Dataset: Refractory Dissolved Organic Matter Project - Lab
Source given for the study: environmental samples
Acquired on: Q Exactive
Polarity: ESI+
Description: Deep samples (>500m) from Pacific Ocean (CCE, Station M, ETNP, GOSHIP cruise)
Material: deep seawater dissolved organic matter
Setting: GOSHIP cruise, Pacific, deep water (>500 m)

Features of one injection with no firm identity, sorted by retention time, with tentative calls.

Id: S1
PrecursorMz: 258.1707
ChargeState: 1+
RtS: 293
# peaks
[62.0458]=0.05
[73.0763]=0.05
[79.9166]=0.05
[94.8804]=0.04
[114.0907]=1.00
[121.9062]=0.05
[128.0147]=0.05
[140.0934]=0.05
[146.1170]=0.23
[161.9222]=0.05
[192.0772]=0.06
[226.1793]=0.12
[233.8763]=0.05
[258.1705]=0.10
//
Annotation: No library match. No formula scored well. Low-mass fragments fit 146.1170 C7H16NO2+, 114.0907 C6H12NO+.

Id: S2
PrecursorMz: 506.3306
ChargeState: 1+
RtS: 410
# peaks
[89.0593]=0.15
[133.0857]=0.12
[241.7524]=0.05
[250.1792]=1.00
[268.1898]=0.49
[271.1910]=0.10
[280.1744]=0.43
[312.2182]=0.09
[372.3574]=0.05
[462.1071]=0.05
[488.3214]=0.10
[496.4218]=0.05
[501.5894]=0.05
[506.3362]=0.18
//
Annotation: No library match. Candidate ion formulas, none certain: C25H48NO9+ (score 0.84, explains 72%). The first would be C25H47NO9 as [M+H]+. Assuming C25H48NO9+: main product ions: 488.3214 C25H46NO8+, 280.1744 C12H26NO6+, 268.1898 C15H26NO3+, 250.1792 C15H24NO2+, 133.0857 C6H13O3+, 89.0593 C4H9O2+.

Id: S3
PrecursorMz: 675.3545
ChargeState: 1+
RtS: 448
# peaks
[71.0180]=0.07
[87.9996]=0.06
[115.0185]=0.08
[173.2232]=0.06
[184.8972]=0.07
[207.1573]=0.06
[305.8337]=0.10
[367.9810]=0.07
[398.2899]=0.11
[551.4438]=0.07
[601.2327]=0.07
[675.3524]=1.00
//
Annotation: Ion formula C31H56NaO14+; adduct and structure open. This ion alone may not settle the call.

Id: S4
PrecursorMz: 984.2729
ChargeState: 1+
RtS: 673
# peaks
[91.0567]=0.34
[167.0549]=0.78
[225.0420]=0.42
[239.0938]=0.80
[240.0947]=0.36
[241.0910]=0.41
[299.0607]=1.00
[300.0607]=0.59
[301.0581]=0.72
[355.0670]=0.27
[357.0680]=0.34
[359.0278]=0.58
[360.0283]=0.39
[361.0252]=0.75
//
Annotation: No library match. No formula scored well.

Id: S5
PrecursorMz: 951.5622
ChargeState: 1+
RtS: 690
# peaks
[51.9178]=0.05
[227.1264]=0.07 C12H19O4+
[281.1711]=0.18 C14H26NaO4+
[299.2203]=0.18 C17H31O4+
[321.2023]=0.08 C17H30NaO4+
[355.1349]=0.21 C15H24NaO8+
[395.1664]=0.20 C18H28NaO8+
[467.2591]=1.00 C23H40NaO8+
[468.2674]=0.04
[507.2898]=0.76 C26H44NaO8+
[653.3469]=0.54 C32H54NaO12+
[654.3537]=0.04
[693.3774]=0.21 C35H58NaO12+
[951.5588]=0.30 C49H84NaO16+ (precursor)
//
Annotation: Ion formula probably C49H84NaO16+. (p = 0.53)
